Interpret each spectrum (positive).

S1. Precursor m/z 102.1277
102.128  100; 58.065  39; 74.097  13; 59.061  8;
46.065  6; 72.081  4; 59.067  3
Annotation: Likely Triethylamine, CCN(CC)CC (C6H15N, [M+H]+). tR 15.1 min.
Ranked candidates for C6H15N [M+H]+: Triethylamine, CCN(CC)CC: 0.82 | none of these: 0.18
Fragment ions: 46.065 = C2H8N+ (C4H8 lost) | 58.065 = C3H8N+ (C3H8 lost) | 72.081 = C4H10N+ (C2H6 lost) | 74.097 = C4H12N+ (C2H4 lost) | 102.128 = precursor

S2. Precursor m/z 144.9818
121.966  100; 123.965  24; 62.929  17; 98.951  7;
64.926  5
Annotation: Reads as inorganic or metal-containing ion. tR 15.1 min.

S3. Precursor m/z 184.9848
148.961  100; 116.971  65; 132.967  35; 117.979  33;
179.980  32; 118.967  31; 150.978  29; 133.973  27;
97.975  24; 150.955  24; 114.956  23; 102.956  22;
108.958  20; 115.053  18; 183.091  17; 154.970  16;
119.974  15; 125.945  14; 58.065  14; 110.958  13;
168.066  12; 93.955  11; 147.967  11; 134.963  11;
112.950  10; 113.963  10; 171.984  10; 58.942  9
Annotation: Reads as inorganic or metal-containing ion. tR 15.1 min.

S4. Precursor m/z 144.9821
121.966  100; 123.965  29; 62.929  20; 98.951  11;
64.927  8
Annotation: Reads as inorganic or metal-containing ion. tR 15.1 min.

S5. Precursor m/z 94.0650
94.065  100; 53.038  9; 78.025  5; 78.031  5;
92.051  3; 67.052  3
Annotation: Composition C6H8N+; not identified further. tR 15.1 min.

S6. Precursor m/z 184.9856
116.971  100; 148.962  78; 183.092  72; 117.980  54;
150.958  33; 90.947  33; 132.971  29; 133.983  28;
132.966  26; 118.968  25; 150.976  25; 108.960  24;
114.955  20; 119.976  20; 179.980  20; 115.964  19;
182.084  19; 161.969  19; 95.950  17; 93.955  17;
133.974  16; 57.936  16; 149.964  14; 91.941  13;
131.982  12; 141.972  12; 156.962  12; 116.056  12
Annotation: Reads as inorganic or metal-containing ion. A better scan would help confirm this. tR 15.1 min.

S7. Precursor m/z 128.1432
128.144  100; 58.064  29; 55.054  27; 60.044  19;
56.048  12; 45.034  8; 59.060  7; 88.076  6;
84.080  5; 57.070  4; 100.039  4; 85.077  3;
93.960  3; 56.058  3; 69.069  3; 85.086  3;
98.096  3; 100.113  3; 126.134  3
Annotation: Composition C8H18N+; not identified further. A better scan would help confirm this. tR 15.1 min.

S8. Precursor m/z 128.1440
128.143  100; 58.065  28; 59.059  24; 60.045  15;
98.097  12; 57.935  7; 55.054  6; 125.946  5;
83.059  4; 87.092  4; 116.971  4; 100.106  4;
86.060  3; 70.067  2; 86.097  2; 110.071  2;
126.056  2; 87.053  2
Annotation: Likely formula C8H17N ([M+H]+, ion C8H18N+). tR 15.1 min.

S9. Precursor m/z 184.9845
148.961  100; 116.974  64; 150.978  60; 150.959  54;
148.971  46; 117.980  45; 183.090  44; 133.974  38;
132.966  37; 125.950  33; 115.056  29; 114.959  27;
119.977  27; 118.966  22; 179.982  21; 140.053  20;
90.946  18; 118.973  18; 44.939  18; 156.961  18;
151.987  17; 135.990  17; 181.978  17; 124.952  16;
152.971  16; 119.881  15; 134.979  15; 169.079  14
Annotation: Reads as inorganic or metal-containing ion. tR 15.1 min.

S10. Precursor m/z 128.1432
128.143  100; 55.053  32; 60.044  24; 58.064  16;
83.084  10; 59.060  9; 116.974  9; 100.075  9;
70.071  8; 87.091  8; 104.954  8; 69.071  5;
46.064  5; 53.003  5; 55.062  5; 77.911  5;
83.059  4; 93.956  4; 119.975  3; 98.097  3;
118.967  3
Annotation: Composition C8H18N+; not identified further. A better scan would help confirm this. tR 15.1 min.

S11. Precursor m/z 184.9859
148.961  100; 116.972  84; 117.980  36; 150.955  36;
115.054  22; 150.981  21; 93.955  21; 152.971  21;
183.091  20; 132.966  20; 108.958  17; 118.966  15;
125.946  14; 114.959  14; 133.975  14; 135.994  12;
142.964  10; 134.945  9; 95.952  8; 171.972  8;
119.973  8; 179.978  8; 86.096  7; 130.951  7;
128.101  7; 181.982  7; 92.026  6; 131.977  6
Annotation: Reads as inorganic or metal-containing ion. tR 15.2 min.

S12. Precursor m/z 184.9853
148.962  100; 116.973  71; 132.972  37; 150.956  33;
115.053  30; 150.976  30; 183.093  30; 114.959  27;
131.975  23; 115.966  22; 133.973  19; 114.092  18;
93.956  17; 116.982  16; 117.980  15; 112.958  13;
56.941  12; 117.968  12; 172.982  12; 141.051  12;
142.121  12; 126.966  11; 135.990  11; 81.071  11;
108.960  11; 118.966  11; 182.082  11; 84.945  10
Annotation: Reads as inorganic or metal-containing ion. tR 15.2 min.

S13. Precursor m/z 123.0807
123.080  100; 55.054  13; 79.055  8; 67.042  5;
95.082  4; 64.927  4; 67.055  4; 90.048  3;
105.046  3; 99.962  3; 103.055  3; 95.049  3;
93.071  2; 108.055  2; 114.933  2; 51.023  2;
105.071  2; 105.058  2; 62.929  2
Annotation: Composition C8H11O+; not identified further. A better scan would help confirm this. tR 15.2 min.

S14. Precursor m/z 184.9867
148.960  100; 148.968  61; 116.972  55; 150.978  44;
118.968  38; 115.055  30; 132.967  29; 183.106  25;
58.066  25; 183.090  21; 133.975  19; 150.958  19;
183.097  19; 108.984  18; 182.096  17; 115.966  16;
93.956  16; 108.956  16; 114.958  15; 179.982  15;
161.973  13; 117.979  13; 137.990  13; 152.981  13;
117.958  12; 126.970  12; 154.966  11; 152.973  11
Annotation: Reads as inorganic or metal-containing ion. tR 15.2 min.

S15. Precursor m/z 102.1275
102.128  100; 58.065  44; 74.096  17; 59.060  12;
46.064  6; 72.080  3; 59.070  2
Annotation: Likely Triethylamine, CCN(CC)CC (C6H15N, [M+H]+). tR 15.2 min.
Ranked candidates for C6H15N [M+H]+: Triethylamine, CCN(CC)CC: 0.82 | none of these: 0.18
Fragment ions: 46.064 = C2H8N+ (C4H8 lost) | 58.065 = C3H8N+ (C3H8 lost) | 74.096 = C4H12N+ (C2H4 lost) | 102.128 = precursor

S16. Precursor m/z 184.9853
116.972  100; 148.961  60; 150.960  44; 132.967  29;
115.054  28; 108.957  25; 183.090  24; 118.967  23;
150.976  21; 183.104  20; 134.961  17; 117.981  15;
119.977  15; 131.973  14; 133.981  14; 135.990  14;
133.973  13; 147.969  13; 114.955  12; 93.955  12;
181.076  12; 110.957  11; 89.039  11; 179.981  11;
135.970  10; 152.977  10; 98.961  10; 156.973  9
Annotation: Reads as inorganic or metal-containing ion. tR 15.2 min.

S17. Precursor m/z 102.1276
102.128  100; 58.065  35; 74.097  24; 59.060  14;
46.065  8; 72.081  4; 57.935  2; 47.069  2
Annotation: Likely Triethylamine, CCN(CC)CC (C6H15N, [M+H]+). Class: Organonitrogen compounds. tR 15.2 min.
Ranked candidates for C6H15N [M+H]+: Triethylamine, CCN(CC)CC: 0.82 | none of these: 0.18
Fragment ions: 46.065 = C2H8N+ (C4H8 lost) | 58.065 = C3H8N+ (C3H8 lost) | 72.081 = C4H10N+ (C2H6 lost) | 74.097 = C4H12N+ (C2H4 lost) | 102.128 = precursor

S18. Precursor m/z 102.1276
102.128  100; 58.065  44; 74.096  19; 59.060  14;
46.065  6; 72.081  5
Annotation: Likely Triethylamine, CCN(CC)CC (C6H15N, [M+H]+). Class: Organonitrogen compounds. tR 15.2 min.
Ranked candidates for C6H15N [M+H]+: Triethylamine, CCN(CC)CC: 0.82 | none of these: 0.18
Fragment ions: 46.065 = C2H8N+ (C4H8 lost) | 58.065 = C3H8N+ (C3H8 lost) | 72.081 = C4H10N+ (C2H6 lost) | 74.096 = C4H12N+ (C2H4 lost) | 102.128 = precursor

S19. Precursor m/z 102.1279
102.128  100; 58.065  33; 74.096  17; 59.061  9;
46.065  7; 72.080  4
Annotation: Likely Triethylamine, CCN(CC)CC (C6H15N, [M+H]+). tR 15.3 min.
Ranked candidates for C6H15N [M+H]+: Triethylamine, CCN(CC)CC: 0.82 | none of these: 0.18
Fragment ions: 46.065 = C2H8N+ (C4H8 lost) | 58.065 = C3H8N+ (C3H8 lost) | 74.096 = C4H12N+ (C2H4 lost) | 102.128 = precursor

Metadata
Mass spectrometer: UHPLC-ESI-MS qTof
Study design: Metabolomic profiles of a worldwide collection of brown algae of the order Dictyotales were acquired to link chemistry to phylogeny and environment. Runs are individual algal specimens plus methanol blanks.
Run type: blank
Study: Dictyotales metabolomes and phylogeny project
